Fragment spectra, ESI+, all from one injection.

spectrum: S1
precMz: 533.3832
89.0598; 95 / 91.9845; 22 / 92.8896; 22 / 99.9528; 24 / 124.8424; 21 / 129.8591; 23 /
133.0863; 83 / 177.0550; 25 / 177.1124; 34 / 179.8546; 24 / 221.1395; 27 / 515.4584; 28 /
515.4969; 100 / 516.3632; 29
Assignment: Ion formula probably C30H54NaO6+. Another ion of the same compound would help confirm this. RT 225 s. CE 35.

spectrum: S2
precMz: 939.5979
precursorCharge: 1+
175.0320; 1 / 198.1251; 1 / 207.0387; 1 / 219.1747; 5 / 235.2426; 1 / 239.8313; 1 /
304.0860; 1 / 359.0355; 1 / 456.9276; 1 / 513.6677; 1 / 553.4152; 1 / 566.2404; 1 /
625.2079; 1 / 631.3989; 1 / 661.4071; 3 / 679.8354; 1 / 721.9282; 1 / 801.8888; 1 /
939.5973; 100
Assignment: [M+Na]+ of C56H84O10; best candidate, uncertain: CC(C)(C)c1cc(CCC(=O)OCC(CO)(COC(=O)CCc2cc(C(C)(C)C)c(O)c(C(C)(C)C)c2)COC(=O)CCc2cc(C(C)(C)C)c(O)c(C(C)(C)C)c2)cc(C(C)(C)C)c1O. This scan alone may not settle the call. RT 226 s. CE 35.
Possible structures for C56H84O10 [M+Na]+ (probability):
- CC(C)(C)c1cc(CCC(=O)OCC(CO)(COC(=O)CCc2cc(C(C)(C)C)c(O)c(C(C)(C)C)c2)COC(=O)CCc2cc(C(C)(C)C)c(O)c(C(C)(C)C)c2)cc(C(C)(C)C)c1O: 0.67
- other: 0.33
Assigned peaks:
- 219.1747 = C15H23O+
- 235.2426 = C17H31+
- 304.0860 = C21H13NaO+•
- 661.4071 = C39H58NaO7+
- 939.5973 = C56H84NaO10+ (precursor)

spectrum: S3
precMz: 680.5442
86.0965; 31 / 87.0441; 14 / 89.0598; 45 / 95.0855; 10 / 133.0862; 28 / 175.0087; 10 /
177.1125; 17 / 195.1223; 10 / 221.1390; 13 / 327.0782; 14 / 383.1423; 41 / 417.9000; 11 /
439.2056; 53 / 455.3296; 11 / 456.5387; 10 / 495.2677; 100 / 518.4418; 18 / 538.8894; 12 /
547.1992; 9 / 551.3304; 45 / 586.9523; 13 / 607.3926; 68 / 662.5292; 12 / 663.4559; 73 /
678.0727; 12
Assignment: Ion formula probably C38H71N4O6+. The selected precursor is its M+1 isotope peak. RT 226 s. CE 35.

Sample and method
Organism or sample type: Homo sapiens
Instrument: Obitrap ID-X Tribrid
Time: 219 days post-mortem
Clinical group: deceased body donor
Material: tibial bone
Method: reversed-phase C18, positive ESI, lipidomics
Decomposition stage: Skeletonised
Dataset: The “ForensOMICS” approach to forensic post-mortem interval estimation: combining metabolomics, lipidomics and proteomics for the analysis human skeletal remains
